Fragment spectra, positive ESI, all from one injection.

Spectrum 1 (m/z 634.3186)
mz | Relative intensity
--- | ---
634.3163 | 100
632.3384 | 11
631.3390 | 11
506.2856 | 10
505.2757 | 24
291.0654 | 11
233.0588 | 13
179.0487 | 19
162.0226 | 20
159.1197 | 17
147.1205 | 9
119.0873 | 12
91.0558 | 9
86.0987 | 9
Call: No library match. No formula scored well. Losses from the precursor: C5H7NO3 to 505.2757. It comes off at 390 s.

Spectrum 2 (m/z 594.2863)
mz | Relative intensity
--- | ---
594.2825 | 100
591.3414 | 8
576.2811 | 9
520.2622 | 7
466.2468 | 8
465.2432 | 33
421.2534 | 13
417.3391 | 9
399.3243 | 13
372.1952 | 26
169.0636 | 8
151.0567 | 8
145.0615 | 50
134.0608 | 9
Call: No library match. No formula scored well. Losses from the precursor: C5H7NO3 to 465.2432. Low-mass fragments fit 145.0615 C5H9N2O3+. It comes off at 392 s.

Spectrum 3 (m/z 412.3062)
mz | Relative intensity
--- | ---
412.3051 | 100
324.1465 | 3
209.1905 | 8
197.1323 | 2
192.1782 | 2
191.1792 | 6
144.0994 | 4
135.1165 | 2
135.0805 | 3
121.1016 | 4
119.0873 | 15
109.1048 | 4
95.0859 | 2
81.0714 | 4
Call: Ion formula probably C23H42NO5+. It comes off at 392 s.

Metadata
Source: Mus musculus
Instrument: maXis
Method: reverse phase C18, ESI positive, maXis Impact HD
Treatment: high-fat diet
Extract: ethanol-water (9:1)
Time: 11 months
Genotype: Cd8a knockout
Strain: C57Bl/6
Antibiotics: none
Health: SI, NASH, obese, CD8KO
Material: feces
Study: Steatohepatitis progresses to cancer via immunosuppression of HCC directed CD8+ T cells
